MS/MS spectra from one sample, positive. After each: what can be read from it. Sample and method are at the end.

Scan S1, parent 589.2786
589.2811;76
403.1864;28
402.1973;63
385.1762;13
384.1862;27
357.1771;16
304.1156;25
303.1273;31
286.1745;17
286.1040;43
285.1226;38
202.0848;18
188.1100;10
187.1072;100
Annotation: Best ion formula, uncertain: C24H41N6O11+. (p = 0.55). Eluted at 1.8 min.
Fragment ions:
  m/z 187.1072 C8H15N2O3+
  m/z 286.1040 C11H16N3O6+
  m/z 589.2811 C24H41N6O11+ (precursor)

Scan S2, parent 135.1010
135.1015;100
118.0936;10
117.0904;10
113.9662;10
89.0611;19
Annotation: [M+H]+ of C6H14O3; best candidate, uncertain: 2-(2-Ethoxyethoxy)ethanol, CCOCCOCCO. (p = 0.61). Eluted at 1.5 min.
Fragment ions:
  m/z 89.0611 C4H9O2+ loss of C2H6O
  m/z 117.0904 C6H13O2+ loss of H2O
  m/z 135.1015 C6H15O3+ (precursor)
Candidates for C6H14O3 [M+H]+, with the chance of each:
  61% 2-(2-Ethoxyethoxy)ethanol, CCOCCOCCO
  39% something else

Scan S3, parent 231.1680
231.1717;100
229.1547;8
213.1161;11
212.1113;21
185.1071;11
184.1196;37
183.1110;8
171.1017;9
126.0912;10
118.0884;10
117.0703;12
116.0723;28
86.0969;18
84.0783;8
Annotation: No confident formula. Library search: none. Eluted at 1.7 min.

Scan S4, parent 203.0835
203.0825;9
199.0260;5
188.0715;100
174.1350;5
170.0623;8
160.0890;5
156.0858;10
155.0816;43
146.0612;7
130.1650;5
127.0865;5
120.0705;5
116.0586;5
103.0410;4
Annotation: The ion is C8H15N2O2S+. A better scan would help confirm this. Much of the strong signal is not assigned to this ion. Eluted at 1.8 min.

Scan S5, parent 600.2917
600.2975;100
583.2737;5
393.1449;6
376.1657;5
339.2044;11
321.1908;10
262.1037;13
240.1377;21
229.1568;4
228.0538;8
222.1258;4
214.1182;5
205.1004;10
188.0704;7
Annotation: Ion C25H42N7O10+, likely [M+H]+ of C25H41N7O10; structure open. A better scan would help confirm this. (p = 0.74). Eluted at 1.5 min.
Fragment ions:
  m/z 188.0704 C11H10NO2+
  m/z 205.1004 C16H13+
  m/z 214.1182 C9H16N3O3+
  m/z 229.1568 C11H21N2O3+
  m/z 240.1377 C16H18NO+
  m/z 583.2737 C25H39N6O10+ loss of NH3
  m/z 600.2975 C25H42N7O10+ (precursor)
Candidates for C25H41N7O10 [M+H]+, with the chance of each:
  11% CC(C)C(NC(=O)C(CCCCN)NC(=O)C1CCC(=O)N1)C(=O)NC(CC(N)=O)C(=O)NC(CCC(=O)O)C(=O)O (in silico)
  89% something else

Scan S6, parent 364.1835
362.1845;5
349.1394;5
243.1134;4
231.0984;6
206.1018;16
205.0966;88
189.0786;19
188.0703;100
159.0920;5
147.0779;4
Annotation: Best ion formula, uncertain: C18H26N3O5+. (p = 0.58). Eluted at 1.5 min.
Fragment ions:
  m/z 147.0779 C5H11N2O3+
  m/z 159.0920 C10H11N2+
  m/z 188.0703 C11H10NO2+ loss of C7H16N2O3
  m/z 205.0966 C11H13N2O2+ loss of C7H13NO3
  m/z 231.0984 C9H15N2O5+ loss of C9H11N
  m/z 243.1134 C14H15N2O2+ loss of C4H11NO3

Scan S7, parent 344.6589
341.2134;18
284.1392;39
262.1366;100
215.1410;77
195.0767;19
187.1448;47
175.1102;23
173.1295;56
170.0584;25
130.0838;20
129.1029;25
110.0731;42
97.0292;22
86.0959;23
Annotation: By mass alone: 86.0959 C5H12N+. Commonly read as 86.0959 (leucine or isoleucine immonium), though other structures fit. No confident formula. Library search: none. Eluted at 1.9 min.

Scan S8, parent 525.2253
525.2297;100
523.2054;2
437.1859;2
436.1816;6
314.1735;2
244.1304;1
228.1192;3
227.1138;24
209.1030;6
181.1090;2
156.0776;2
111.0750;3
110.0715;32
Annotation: Ion C22H33N6O9+, likely [M+H]+ of C22H32N6O9; structure open. (p = 0.71). Eluted at 2.5 min.
Fragment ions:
  m/z 110.0715 C5H8N3+
  m/z 156.0776 C6H10N3O2+
  m/z 244.1304 C10H18N3O4+
  m/z 436.1816 C19H26N5O7+ loss of C3H7NO2
  m/z 525.2297 C22H33N6O9+ (precursor)

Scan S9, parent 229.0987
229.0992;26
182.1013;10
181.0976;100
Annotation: Tentatively cyclo(methionylpropyl), CSCCC1NC(=O)C2CCCN2C1=O or a related isomer (C10H16N2O2S, [M+H]+). Class: Carboxylic acids and derivatives. (p = 0.60). Eluted at 2.5 min.
Fragment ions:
  m/z 181.0976 C9H13N2O2+ loss of CH4S
  m/z 229.0992 C10H17N2O2S+ (precursor)
Candidates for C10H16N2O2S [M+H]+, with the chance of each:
  60% cyclo(methionylpropyl), CSCCC1NC(=O)C2CCCN2C1=O
  40% something else

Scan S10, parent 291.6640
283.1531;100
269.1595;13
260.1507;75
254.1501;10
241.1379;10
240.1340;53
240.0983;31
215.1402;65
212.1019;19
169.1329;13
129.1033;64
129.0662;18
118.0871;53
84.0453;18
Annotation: By mass alone: 84.0453 C4H6NO+. Commonly read as 84.0453 (glutamate or glutamine fragment), though other structures fit. No confident formula. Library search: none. Eluted at 1.9 min.

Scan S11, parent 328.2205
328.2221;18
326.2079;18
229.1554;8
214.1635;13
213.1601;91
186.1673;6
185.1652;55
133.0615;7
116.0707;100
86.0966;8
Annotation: Tentatively Ile-Val-Pro, CCC(C)C(N)C(=O)NC(C(=O)N1CCCC1C(=O)O)C(C)C or a related isomer (C16H29N3O4, [M+H]+). (p = 0.52). Eluted at 2.3 min.
Fragment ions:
  m/z 86.0966 C5H12N+
  m/z 116.0707 C5H10NO2+
  m/z 133.0615 C4H9N2O3+ loss of C12H21NO
  m/z 185.1652 C10H21N2O+ loss of C6H9NO3
  m/z 213.1601 C11H21N2O2+ loss of C5H9NO2
  m/z 229.1554 C11H21N2O3+ loss of C5H9NO
  m/z 328.2221 C16H30N3O4+ (precursor)
Candidates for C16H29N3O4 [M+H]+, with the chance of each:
  29% Val-Leu-Pro, CC(C)CC(NC(=O)C(N)C(C)C)C(=O)N1CCCC1C(=O)O
  14% Val-Ile-Pro, CCC(C)C(NC(=O)C(N)C(C)C)C(=O)N1CCCC1C(=O)O
  6% Ile-Val-Pro, CCC(C)C(N)C(=O)NC(C(=O)N1CCCC1C(=O)O)C(C)C
  5% Leu-Val-Pro, CC(C)CC(N)C(=O)NC(C(=O)N1CCCC1C(=O)O)C(C)C
  46% something else

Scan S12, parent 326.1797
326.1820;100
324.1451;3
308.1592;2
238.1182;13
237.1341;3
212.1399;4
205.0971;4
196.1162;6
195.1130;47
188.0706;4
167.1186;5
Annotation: No confident formula. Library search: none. Eluted at 1.6 min.

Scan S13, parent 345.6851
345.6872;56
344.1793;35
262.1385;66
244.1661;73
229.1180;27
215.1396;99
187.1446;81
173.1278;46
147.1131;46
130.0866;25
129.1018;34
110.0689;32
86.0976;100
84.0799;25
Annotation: By mass alone: 86.0976 C5H12N+, 84.0799 C5H10N+. Commonly read as 86.0976 (leucine or isoleucine immonium), 84.0799 (lysine or pipecolate immonium), though other structures fit. No confident formula. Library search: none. Eluted at 2.0 min.

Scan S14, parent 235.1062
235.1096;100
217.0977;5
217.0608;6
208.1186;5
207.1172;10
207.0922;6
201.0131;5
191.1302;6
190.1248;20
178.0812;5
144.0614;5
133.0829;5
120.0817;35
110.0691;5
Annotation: Ion C12H15N2O3+, likely [M+H]+ of C12H14N2O3; structure open. Eluted at 1.8 min.

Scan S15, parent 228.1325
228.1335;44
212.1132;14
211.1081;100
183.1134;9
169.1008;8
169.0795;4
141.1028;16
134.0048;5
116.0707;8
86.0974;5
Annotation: Ion C10H18N3O3+, likely [M+H]+ of C10H17N3O3; structure open. Class: Carboxylic acids and derivatives. A better scan would help confirm this. (p = 0.84). Eluted at 1.5 min.
Fragment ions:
  m/z 86.0974 C5H12N+ loss of C5H6N2O3
  m/z 116.0707 C5H10NO2+ loss of C5H8N2O
  m/z 141.1028 C7H13N2O+ loss of C3H5NO2
  m/z 183.1134 C9H15N2O2+ loss of CH3NO
  m/z 211.1081 C10H15N2O3+ loss of NH3
  m/z 228.1335 C10H18N3O3+ (precursor)
Candidates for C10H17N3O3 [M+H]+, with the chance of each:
  35% Cordycedipeptide A, CCC(C)C1NC(=O)C(CC(N)=O)NC1=O
  18% CC(C)CC1NC(=O)C(CC(N)=O)NC1=O
  47% something else

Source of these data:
Species: Staphylococcus aureus
MS platform: maXis
Preparation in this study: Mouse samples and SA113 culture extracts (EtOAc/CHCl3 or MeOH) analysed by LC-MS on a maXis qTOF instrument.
This injection: strain: SA113; extract: methanol
Project: Staphylococcus aureus SA113 - Mice atopic dermatitis experiments
Keywords: atopic dermatitis, Staphylococcus aureus
